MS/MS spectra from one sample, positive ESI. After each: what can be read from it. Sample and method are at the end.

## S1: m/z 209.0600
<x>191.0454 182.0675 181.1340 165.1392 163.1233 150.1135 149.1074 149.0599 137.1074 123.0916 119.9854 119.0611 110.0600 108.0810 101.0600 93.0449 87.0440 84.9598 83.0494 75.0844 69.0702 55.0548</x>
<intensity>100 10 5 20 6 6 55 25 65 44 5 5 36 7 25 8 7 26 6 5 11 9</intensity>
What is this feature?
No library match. Formula: undetermined. By mass alone: 101.0600 C5H9O2+, 93.0449 C5H5N2+, 87.0440 C4H7O2+, 83.0494 C5H7O+, 69.0702 C5H9+, 55.0548 C4H7+. It comes off at 36 s.

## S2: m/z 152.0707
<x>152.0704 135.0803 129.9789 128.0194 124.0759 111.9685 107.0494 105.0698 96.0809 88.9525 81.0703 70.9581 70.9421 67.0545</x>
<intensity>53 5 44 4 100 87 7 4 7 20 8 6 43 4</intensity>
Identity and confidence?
Ion formula C8H10NO2+; adduct and structure open. Another ion of the same compound would help confirm this. Some main peaks are unassigned, so the spectrum may be mixed. It comes off at 133 s.

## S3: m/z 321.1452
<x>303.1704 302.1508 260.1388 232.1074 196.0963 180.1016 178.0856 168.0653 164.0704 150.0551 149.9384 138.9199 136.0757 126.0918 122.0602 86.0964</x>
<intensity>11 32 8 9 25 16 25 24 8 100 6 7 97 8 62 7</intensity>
<annotation>"" "" "" "" "C10H14NO3+" "C10H14NO2+" "C10H12NO2+" "C8H10NO3+" "C9H10NO2+" "C8H8NO2+" "" "" "C8H10NO+" "C7H12NO+" "C7H8NO+" "C5H12N+"</annotation>
Annotation?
Best ion formula, uncertain: C16H21N2O5+. Estimated probability 0.56. It comes off at 160 s.
Possible structures for C16H20N2O5 [M+H]+ (probability): CC1=C(O)C(=CO)C(CO)=CN1Cc1cnc(C)c(O)c1CO: 0.07; Cc1ncc(Cc2nc(C)c(O)c(CO)c2CO)c(CO)c1O: 0.04; Cc1ncc(CO)c(Cc2nc(C)c(O)c(CO)c2CO)c1O: 0.04; CC1=C(O)C(=CO)C(CO)=CN1Cc1c(CO)cnc(C)c1O: 0.03; other: 0.82

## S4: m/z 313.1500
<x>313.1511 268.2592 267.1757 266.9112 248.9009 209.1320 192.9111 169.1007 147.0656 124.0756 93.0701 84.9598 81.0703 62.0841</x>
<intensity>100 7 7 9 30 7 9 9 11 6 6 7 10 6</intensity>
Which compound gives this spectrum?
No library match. Formula: undetermined. By mass alone: 169.1007 C13H13+, 147.0656 C6H11O4+, 124.0756 C7H10NO+, 93.0701 C7H9+, 81.0703 C6H9+. It comes off at 187 s.

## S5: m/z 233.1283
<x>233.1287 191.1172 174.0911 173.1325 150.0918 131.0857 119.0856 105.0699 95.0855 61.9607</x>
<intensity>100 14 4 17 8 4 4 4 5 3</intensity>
<annotation>"C13H17N2O2+ (precursor)" "C11H15N2O+ (loss of C2H2O)" "C11H12NO+ (loss of C2H5NO)" "" "C9H12NO+ (loss of C4H5NO)" "C10H11+" "C9H11+" "C8H9+" "C7H11+" ""</annotation>
Best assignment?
Ion formula C13H17N2O2+; adduct and structure open. Estimated probability 0.95. It comes off at 299 s.
Possible structures for C13H16N2O2 [M+H]+ (probability): COc1ccc2c(c1)CC(C)N(C(C)=O)N=C2: 0.06; CC(=O)N1CCC2CC(=O)C(C#N)=CC2(C)C1: 0.05; N-[2-(5-Methoxy-3H-indol-3-yl)ethyl]acetamide, COc1ccc2c(c1)C(CCNC(C)=O)C=N2: 0.04; other: 0.85

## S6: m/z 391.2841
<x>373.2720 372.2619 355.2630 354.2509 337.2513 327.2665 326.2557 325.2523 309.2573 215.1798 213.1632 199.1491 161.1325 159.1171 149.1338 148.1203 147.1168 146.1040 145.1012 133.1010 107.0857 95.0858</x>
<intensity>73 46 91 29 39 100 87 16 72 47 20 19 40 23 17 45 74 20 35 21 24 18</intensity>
<annotation>"" "" "C24H35O2+ (loss of 2 H2O)" "" "" "" "" "C23H33O+ (loss of CH6O3)" "C23H33+ (loss of CH6O4)" "C16H23+" "C16H21+" "C15H19+" "C12H17+" "C12H15+" "" "" "C11H15+" "" "C11H13+" "C10H13+" "C8H11+" "C7H11+"</annotation>
What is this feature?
Tentatively 12-Ketolithocholic acid, CC(CCC(=O)O)C1CCC2C3CCC4CC(O)CCC4(C)C3CC(=O)C12C (C24H38O4, [M+H]+). Likely class: Steroids and steroid derivatives. Estimated probability 0.57. It comes off at 330 s.
Possible structures for C24H38O4 [M+H]+ (probability): 12-Ketolithocholic acid, CC(CCC(=O)O)C1CCC2C3CCC4CC(O)CCC4(C)C3CC(=O)C12C: 0.57; 3a,7k-chenodeoxy-cholic-acid, CC(CCC(=O)O)C1CCC2C3C(=O)CC4CC(O)CCC4(C)C3CCC12C: 0.04; 3beta-Hydroxy-11-oxo-5beta-cholan-24-oic Acid, CC(CCC(=O)O)C1CCC2C3CCC4CC(O)CCC4(C)C3C(=O)CC12C: 0.04; 7beta-Hydroxy-12-oxo-5beta-cholan-24-oic Acid, CC(CCC(=O)O)C1CCC2C3C(O)CC4CCCCC4(C)C3CC(=O)C12C: 0.03; other: 0.32

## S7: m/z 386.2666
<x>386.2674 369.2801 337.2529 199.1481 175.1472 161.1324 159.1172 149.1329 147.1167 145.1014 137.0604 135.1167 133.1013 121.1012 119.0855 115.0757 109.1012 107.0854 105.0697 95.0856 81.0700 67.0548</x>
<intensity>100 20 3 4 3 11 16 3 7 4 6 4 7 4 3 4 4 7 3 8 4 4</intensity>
<annotation>"C22H37NNaO3+ (precursor)" "" "" "C15H19+" "" "C12H17+" "C12H15+" "C11H17+" "C11H15+" "C11H13+" "C8H9O2+" "C10H15+" "C10H13+" "C9H13+" "C9H11+" "C6H11O2+" "C8H13+" "C8H11+" "C8H9+" "C7H11+" "C6H9+" "C5H7+"</annotation>
Which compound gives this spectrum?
C22H37NNaO3+; most likely C22H37NO3 as [M+Na]+. No structure assigned. Likely class: Benzene and substituted derivatives. Another ion of the same compound would help confirm this. Estimated probability 0.92. It comes off at 376 s.

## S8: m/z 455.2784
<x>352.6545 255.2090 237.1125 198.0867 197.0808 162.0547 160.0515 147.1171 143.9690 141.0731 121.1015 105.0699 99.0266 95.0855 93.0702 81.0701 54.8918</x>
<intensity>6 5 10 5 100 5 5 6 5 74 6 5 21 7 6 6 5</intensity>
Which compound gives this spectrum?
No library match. Formula: undetermined. By mass alone: 147.1171 C11H15+, 121.1015 C9H13+, 105.0699 C8H9+, 95.0855 C7H11+, 93.0702 C7H9+, 81.0701 C6H9+. It comes off at 466 s.

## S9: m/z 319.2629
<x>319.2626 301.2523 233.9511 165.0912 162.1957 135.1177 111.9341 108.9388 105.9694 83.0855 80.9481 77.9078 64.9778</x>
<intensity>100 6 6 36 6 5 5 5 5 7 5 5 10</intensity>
<annotation>"C21H35O2+ (precursor)" "C21H33O+ (loss of H2O)" "" "C10H13O2+" "" "C10H15+" "" "" "" "C6H11+" "" "" ""</annotation>
Which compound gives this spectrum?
C21H35O2+; most likely C21H34O2 as [M+H]+. No structure assigned. Estimated probability 0.77. It comes off at 469 s.
Possible structures for C21H34O2 [M+H]+ (probability): 3alpha-hydroxy-5alpha-pregnan-20-one, CC(=O)C1CCC2C3CCC4CC(O)CCC4(C)C3CCC12C: 0.12; CCCC(C)CCCC1(C)CCc2c(C)c(O)c(C)c(C)c2O1: 0.07; 2,5,7,8-tetramethyl-2-octyl-3,4-dihydrochromen-6-ol, CCCCCCCCC1(C)CCc2c(C)c(O)c(C)c(C)c2O1: 0.06; other: 0.75

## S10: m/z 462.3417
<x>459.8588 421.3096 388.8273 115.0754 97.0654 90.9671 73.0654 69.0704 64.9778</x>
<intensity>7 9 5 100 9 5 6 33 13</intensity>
<annotation>"" "" "" "C6H11O2+" "C6H9O+" "" "C4H9O+" "C5H9+" ""</annotation>
What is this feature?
Best ion formula, uncertain: C24H48NO7+. Estimated probability 0.54. It comes off at 490 s.

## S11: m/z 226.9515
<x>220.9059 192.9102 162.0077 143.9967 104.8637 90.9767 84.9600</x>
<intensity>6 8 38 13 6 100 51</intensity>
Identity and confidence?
Likely inorganic or metal-containing ion. Estimated probability 0.80. It comes off at 720 s.

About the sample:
Organism or sample type: Rattus norvegicus
MS platform: Q Exactive
Preparation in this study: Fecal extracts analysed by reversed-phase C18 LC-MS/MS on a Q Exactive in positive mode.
Run details: setting: chronic disruption of rhythms; material: feces; treatment: control diet
Study: ONR Primary - Rat - fecal
Keywords: ONR, Stool, metabolomics, sleep, GNPS
Repository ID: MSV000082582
